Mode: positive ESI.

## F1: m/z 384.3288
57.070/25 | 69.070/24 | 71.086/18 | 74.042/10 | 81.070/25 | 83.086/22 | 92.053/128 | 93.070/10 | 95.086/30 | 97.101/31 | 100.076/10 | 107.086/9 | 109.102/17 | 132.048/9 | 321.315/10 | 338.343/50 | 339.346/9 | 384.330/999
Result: Low-mass fragments fit 97.101 C7H13+, 95.086 C7H11+, 57.070 C4H9+. RT = 361 s

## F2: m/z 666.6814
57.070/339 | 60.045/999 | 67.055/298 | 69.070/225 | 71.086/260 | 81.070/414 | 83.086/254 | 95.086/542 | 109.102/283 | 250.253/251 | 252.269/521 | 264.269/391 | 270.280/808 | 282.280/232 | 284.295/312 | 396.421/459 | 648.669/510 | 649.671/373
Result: Low-mass fragments fit 95.086 C7H11+, 81.070 C6H9+, 60.045 C2H6NO+. RT = 366 s

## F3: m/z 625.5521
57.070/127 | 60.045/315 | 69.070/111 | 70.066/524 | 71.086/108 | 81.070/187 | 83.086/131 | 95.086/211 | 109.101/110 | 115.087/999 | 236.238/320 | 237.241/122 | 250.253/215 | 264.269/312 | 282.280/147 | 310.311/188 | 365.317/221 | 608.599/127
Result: Ranked ion formulas (unconfirmed): C37H73N2O5+ (score 0.73, explains 92%). Assuming C37H73N2O5+: fragment formulas: 236.238 C16H30N+, 115.087 C5H11N2O+, 70.066 C4H8N+. RT = 369 s

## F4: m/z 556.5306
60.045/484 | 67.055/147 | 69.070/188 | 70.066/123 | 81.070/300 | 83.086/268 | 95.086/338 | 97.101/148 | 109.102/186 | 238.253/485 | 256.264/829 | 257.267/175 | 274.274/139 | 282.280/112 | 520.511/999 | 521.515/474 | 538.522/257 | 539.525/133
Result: Assigned ions: 520.511 C34H66NO2+, 256.264 C16H34NO+. Tentatively the lipid Cer 34:0;O3 (C34H69NO4, [M+H]+). RT = 373 s

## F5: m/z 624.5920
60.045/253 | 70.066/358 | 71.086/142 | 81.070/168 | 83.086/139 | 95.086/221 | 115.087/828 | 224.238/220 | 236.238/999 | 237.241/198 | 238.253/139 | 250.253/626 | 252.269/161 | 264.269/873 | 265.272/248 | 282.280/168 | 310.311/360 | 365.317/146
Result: Low-mass fragments fit 115.087 C5H11N2O+, 70.066 C4H8N+, 60.045 C2H6NO+. Often a marker: 70.066 (proline immonium); isomers are possible. RT = 373 s

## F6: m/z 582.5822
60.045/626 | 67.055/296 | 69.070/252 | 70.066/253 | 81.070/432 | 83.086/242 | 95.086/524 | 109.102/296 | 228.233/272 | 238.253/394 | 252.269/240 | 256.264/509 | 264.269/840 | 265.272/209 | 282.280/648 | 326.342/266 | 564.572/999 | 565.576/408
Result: Fragment formulas: 564.572 C37H74NO2+, 264.269 C18H34N+. Probably Cer 37:0;O2, C37H75NO3, as [M+H]+. RT = 380 s

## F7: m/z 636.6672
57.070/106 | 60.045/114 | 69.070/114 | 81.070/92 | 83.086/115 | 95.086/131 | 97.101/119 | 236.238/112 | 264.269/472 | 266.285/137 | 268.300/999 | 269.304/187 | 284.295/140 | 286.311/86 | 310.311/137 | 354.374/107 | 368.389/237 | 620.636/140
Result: Likely formula C42H85NO2 ([M+H]+, ion C42H86NO2+). This scan alone may not settle the call. RT = 380 s.
Ranked candidates for C42H85NO2 [M+H]+: N-[(2S,3R)-3-hydroxyoctadecan-2-yl]tetracosanamide, CCCCCCCCCCCCCCCCCCCCCCCC(=O)NC(C)C(O)CCCCCCCCCCCCCCC 46%; N-(1-hydroxyoctadecan-2-yl)tetracosanamide, CCCCCCCCCCCCCCCCCCCCCCCC(=O)NC(CO)CCCCCCCCCCCCCCCC 6%; none of these 48%

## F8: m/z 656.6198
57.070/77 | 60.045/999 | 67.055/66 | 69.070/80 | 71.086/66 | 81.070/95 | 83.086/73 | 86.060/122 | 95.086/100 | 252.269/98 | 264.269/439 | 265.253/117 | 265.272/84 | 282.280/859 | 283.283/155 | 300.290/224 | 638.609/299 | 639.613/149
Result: Peaks explained: 282.280 C18H36NO+, 60.045 C2H6NO+. Tentatively the lipid Cer 40:0;O4 (C40H81NO5, [M+H]+). RT = 382 s

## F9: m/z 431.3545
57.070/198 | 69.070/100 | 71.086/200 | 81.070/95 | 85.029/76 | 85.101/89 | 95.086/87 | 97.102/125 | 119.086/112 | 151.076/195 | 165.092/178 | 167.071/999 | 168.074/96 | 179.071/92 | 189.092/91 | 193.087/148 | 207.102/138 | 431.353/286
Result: Peaks explained: 167.071 C9H11O3+, 71.086 C5H11+. Likely formula C28H46O3 ([M+H]+, ion C28H47O3+). RT = 384 s.
Ranked candidates for C28H46O3 [M+H]+: CC(=CCC1=C(O)C(C)=C(C)C(=O)C1=O)CCCC(C)CCCC(C)CCCC(C)C 25%; CC1=C(C)C2=C(CCC(C)(CCCC(C)CCCC(C)CCCC(C)C)O2)C(=O)C1=O 19%; 2-hexadecyl-2,7,8-trimethyl-3,4-dihydrochromene-5,6-dione, CCCCCCCCCCCCCCCCC1(C)CCC2=C(O1)C(C)=C(C)C(=O)C2=O 3%; none of these 53%

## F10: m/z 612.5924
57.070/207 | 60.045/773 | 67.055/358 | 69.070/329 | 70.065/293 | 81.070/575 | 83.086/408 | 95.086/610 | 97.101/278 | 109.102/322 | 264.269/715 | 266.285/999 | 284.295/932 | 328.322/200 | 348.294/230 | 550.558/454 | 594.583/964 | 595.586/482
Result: Assigned ions: 594.583 C38H76NO3+, 284.295 C18H38NO+, 266.285 C18H36N+, 60.045 C2H6NO+. Likely formula C38H77NO4 ([M+H]+, ion C38H78NO4+). RT = 385 s

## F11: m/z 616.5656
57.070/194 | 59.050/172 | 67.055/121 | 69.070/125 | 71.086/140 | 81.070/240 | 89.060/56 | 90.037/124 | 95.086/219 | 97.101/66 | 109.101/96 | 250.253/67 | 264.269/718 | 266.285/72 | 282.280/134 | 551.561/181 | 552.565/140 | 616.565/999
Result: Tentatively the lipid Cer 38:1;O2 (C38H75NO3, [M+Na]+). Another ion of the same compound would help confirm this. RT = 388 s

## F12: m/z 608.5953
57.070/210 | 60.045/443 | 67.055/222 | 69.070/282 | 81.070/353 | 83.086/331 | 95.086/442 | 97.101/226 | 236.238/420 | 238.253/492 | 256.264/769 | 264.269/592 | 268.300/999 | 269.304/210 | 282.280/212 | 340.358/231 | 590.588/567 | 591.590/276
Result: Low-mass fragments fit 95.086 C7H11+, 81.070 C6H9+, 60.045 C2H6NO+. RT = 395 s

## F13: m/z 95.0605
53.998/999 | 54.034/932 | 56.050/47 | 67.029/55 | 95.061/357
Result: Main product ions: 67.029 C3H3N2+, 56.050 C3H6N+, 54.034 C3H4N+. Composition C5H7N2+; not identified further. RT = 402 s

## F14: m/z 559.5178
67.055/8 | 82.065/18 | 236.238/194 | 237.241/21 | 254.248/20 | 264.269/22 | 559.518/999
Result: Tentatively N-[2-(hexadecanoylamino)ethyl]hexadecanamide, CCCCCCCCCCCCCCCC(=O)NCCNC(=O)CCCCCCCCCCCCCCC or a related isomer (C34H68N2O2, [M+Na]+). Another ion of the same compound would help confirm this. RT = 405 s

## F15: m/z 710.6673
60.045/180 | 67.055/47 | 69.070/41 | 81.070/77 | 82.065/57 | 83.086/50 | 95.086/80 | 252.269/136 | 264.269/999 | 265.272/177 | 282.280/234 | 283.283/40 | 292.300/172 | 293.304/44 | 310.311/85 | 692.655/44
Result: Fragments: 282.280 C18H36NO+, 264.269 C18H34N+, 60.045 C2H6NO+. Tentatively the lipid Cer 44:1;O4 (C44H87NO5, [M+H]+). RT = 414 s

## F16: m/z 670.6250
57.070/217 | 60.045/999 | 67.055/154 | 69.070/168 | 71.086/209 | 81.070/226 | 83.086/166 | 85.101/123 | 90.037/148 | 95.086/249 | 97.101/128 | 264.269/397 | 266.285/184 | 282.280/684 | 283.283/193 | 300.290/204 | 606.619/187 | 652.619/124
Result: Low-mass fragments fit 95.086 C7H11+, 81.070 C6H9+, 60.045 C2H6NO+. RT = 426 s

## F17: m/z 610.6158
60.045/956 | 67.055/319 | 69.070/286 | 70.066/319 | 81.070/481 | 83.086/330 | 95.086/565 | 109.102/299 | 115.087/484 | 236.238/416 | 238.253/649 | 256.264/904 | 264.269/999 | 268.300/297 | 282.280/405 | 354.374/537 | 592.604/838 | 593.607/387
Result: Main product ions: 592.604 C39H78NO2+, 264.269 C18H34N+, 256.264 C16H34NO+, 238.253 C16H32N+, 95.086 C7H11+, 60.045 C2H6NO+. Tentatively the lipid Cer 39:0;O2 (C39H79NO3, [M+H]+). RT = 441 s

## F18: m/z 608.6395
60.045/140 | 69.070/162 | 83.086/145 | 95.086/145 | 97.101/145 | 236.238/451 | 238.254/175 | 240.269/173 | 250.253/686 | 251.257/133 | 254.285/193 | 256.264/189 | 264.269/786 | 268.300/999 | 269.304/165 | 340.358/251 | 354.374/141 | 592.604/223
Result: Low-mass fragments fit 97.101 C7H13+, 83.086 C6H11+, 69.070 C5H9+. RT = 442 s

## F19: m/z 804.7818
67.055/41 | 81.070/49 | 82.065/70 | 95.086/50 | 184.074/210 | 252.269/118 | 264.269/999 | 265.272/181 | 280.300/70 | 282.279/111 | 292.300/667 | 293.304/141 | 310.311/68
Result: Fragments: 292.300 C20H38N+, 264.269 C18H34N+. Likely formula C52H101NO4 ([M+H]+, ion C52H102NO4+). RT = 445 s

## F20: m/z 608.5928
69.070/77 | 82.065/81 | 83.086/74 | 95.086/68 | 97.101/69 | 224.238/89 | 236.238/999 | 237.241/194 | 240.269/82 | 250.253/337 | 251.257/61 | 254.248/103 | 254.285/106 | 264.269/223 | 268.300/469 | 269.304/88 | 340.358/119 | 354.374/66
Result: Low-mass fragments fit 83.086 C6H11+, 82.065 C5H8N+, 69.070 C5H9+. RT = 449 s

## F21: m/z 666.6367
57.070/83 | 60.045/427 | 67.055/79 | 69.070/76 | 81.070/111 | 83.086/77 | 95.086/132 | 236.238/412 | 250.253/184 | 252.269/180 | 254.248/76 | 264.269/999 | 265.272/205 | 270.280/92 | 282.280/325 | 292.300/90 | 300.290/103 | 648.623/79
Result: Assigned ions: 282.280 C18H36NO+, 264.269 C18H34N+, 252.269 C17H34N+, 250.253 C17H32N+, 236.238 C16H30N+, 60.045 C2H6NO+. Likely formula C42H83NO4 ([M+H]+, ion C42H84NO4+). RT = 460 s

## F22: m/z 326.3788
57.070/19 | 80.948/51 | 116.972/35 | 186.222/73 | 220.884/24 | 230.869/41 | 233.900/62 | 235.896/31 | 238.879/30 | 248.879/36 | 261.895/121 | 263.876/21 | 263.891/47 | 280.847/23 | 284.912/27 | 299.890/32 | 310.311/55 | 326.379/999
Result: Low-mass fragments fit 57.070 C4H9+. RT = 463 s

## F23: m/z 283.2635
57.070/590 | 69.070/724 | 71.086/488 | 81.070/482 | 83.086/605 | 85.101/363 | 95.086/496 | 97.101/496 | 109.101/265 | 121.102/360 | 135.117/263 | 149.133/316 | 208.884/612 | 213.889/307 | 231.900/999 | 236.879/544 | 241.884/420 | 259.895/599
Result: Fragments: 83.086 C6H11+, 69.070 C5H9+. Composition C18H35O2+; not identified further. Likely class: Fatty Acyls. RT = 465 s

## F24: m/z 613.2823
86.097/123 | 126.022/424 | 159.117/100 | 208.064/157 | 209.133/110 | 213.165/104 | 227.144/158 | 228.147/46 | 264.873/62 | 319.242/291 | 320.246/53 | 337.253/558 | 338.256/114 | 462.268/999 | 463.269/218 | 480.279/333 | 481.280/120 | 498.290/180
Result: Composition C26H49N2O10S2+; not identified further. RT = 466 s

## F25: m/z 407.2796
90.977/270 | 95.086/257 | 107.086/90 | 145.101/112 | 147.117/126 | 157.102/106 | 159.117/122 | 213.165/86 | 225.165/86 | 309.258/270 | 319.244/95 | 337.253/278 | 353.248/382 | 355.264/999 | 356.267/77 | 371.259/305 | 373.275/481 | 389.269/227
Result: Fragment formulas: 389.269 C24H37O4+, 371.259 C24H35O3+, 353.248 C24H33O2+, 309.258 C23H33+, 147.117 C11H15+, 95.086 C7H11+. Composition C24H39O5+; not identified further. RT = 503 s

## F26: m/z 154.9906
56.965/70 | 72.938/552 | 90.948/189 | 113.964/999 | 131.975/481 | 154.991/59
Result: Likely inorganic or metal-containing ion. RT = 540 s

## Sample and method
Species: Mus musculus
MS platform: Q-Exactive
Study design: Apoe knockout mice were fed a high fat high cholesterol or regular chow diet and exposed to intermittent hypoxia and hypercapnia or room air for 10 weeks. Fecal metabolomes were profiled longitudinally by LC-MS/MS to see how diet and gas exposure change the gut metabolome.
Preparation in this study: Fecal extracts analysed on Vanquish UHPLC with Q Exactive MS, Kinetex C18 column (50x2 mm, 1.7 um); features detected with MZmine 4.2 and feature-based molecular networking.
Genotype: Apoe knockout
Material: feces
Study: ApoEKO IHC mousegut
Accession: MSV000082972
